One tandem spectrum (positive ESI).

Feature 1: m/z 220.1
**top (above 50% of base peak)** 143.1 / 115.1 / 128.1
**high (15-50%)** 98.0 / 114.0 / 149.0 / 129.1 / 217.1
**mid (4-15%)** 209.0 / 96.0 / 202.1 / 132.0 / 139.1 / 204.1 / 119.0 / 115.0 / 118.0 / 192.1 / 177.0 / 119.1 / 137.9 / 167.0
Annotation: Assigned ions: 204.1 C15H10N+, 115.1 C9H7+. Tentatively N-Phenyl-1-naphthylamine, c1ccc(Nc2cccc3ccccc23)cc1 (C16H13N, [M+H]+). Retention time: 710 s.

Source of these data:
Acquired on: compact
This injection: method: LC-MS/MS, Bruker compact; run type: blank
Project: 20200304 WT laeA P.solitum extracts
